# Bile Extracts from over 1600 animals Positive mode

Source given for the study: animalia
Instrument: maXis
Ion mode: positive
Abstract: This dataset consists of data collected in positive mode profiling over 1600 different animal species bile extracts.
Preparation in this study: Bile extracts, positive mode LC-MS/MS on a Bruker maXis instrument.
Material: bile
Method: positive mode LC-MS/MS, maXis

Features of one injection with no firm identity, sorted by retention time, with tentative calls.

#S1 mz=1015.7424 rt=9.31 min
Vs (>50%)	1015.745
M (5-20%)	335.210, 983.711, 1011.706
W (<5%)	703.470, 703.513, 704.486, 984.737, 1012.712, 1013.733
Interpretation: Mass differences fit CH4O to 983.711.

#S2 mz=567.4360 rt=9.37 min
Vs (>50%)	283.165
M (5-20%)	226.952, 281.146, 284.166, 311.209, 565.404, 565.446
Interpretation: Candidate ion formulas, none certain: C32H59N2O6+ (score 0.17, explains 64%).

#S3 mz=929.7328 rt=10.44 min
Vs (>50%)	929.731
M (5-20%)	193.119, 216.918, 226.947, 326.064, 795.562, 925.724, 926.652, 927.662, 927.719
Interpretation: No annotation.

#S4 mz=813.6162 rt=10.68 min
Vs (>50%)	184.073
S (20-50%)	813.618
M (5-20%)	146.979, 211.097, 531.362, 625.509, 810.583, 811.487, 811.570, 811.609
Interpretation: Ion formula probably C45H86N2O8P+.
Peak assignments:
813.618 C45H86N2O8P+ precursor
211.097 C11H15O4+
184.073 C5H15NO4P+

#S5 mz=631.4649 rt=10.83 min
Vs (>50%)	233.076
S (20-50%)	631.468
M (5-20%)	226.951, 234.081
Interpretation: Ion C40H64NaO4+, likely [M+Na]+ of C40H64O4; structure open.
Peak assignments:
631.468 C40H64NaO4+ precursor
233.076 C11H14NaO4+
Ranked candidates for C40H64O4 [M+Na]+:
CCC(CCC(C)C1CCC2C3CCC4CC(OC(=O)CCc5ccc(OC)c(OC)c5)CCC4(C)C3CCC12C)C(C)C (in silico) 0.14
none of these 0.86

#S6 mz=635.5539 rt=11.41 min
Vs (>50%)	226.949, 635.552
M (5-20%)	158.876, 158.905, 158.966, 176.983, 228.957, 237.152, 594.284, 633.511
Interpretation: Reads as inorganic or metal-containing ion. A better scan would help confirm this.
